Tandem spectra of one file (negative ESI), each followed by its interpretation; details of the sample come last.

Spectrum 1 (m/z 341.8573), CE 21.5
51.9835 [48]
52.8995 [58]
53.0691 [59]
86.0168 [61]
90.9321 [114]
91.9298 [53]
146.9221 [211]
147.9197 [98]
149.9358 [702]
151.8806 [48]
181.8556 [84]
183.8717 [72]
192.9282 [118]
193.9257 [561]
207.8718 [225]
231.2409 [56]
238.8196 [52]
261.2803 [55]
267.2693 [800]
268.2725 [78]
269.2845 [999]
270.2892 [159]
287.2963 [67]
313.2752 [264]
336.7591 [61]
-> Likely inorganic or metal-containing ion. Confidence 0.80. The spectrum may be mixed. It comes off at 352 s.

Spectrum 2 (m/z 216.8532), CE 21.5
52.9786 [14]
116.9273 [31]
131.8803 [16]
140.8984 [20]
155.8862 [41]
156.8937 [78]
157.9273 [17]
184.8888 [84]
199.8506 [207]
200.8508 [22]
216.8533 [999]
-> Likely inorganic or metal-containing ion. Confidence 0.80. It comes off at 352 s.

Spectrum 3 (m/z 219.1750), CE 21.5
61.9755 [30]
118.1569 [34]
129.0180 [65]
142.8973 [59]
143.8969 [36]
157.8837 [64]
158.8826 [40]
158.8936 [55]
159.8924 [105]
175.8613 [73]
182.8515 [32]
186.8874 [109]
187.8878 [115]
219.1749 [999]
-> Likely inorganic or metal-containing ion. A better scan would help confirm this. Confidence 0.78. The spectrum may be mixed. It comes off at 352 s.

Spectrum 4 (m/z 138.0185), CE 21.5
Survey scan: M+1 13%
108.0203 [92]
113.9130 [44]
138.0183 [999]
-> Likely inorganic or metal-containing ion. A better scan would help confirm this. Confidence 0.78. It comes off at 352 s.

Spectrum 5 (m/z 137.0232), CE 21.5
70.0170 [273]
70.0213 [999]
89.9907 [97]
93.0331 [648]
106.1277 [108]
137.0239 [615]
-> Likely inorganic or metal-containing ion. A better scan would help confirm this. Confidence 0.78. The spectrum may be mixed. It comes off at 352 s.

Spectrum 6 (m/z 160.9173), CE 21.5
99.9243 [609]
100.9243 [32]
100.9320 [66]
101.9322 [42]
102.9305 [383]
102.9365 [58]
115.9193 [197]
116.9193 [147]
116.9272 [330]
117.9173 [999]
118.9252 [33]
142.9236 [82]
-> Likely inorganic or metal-containing ion. Confidence 0.80. The spectrum may be mixed. It comes off at 353 s.

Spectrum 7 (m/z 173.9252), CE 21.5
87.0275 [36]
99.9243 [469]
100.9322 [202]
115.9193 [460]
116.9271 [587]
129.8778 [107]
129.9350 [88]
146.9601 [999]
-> Likely inorganic or metal-containing ion. Confidence 0.80. It comes off at 353 s.

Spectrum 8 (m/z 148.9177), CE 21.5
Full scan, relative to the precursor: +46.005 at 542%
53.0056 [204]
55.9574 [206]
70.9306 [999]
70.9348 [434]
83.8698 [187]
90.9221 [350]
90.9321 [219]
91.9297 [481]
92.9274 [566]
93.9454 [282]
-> Likely inorganic or metal-containing ion. Confidence 0.80. It comes off at 353 s.

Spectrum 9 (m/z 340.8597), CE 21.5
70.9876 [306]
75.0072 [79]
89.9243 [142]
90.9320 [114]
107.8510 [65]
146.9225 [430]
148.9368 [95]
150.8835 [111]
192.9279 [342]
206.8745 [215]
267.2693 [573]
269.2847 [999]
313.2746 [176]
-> Likely inorganic or metal-containing ion. Confidence 0.80. The spectrum may be mixed. It comes off at 353 s.

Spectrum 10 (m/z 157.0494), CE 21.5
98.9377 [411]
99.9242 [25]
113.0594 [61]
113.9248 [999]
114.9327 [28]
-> Likely inorganic or metal-containing ion. Confidence 0.80. The spectrum may be mixed. It comes off at 353 s.

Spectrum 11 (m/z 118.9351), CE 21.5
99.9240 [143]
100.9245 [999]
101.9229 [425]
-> Likely inorganic or metal-containing ion. A better scan would help confirm this. Confidence 0.78. The spectrum may be mixed. It comes off at 354 s.

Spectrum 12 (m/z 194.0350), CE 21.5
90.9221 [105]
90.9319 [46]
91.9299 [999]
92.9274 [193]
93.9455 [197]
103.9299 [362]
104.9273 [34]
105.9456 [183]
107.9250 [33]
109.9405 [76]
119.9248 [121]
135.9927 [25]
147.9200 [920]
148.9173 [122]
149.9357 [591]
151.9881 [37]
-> Likely inorganic or metal-containing ion. Confidence 0.80. The spectrum may be mixed. It comes off at 354 s.

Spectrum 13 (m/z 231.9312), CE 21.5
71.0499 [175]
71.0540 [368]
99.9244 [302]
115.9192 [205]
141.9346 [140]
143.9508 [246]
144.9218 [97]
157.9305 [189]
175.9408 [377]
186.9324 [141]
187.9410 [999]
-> Likely inorganic or metal-containing ion. Confidence 0.80. It comes off at 355 s.

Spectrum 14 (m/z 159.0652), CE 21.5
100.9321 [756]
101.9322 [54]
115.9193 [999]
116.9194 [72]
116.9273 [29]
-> Likely inorganic or metal-containing ion. Confidence 0.80. The spectrum may be mixed. It comes off at 355 s.

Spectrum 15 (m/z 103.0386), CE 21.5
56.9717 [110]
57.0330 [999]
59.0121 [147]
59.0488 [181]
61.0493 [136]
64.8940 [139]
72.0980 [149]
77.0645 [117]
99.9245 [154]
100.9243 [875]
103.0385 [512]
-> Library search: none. No confident formula. Losses from the precursor: CH2O2 to 57.0330. The spectrum may be mixed. It comes off at 355 s.

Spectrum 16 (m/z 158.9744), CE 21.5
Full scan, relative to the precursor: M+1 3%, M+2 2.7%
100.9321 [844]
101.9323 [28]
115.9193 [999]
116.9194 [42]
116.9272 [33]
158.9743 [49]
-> Likely inorganic or metal-containing ion. Confidence 0.80. It comes off at 355 s.

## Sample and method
Species: Solanum lycopersicum
Acquired on: Thermo Q Exactive Plus Orbitrap
Preparation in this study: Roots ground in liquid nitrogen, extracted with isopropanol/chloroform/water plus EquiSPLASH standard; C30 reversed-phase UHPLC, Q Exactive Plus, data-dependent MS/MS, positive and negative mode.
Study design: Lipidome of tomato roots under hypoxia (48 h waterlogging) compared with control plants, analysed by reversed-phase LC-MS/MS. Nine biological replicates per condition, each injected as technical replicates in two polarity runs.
Material: roots
Treatment: hypoxia (48 h waterlogging)
Strain: Moneymaker
Extract: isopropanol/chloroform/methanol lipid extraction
Method: C30 reversed phase, negative mode
Study: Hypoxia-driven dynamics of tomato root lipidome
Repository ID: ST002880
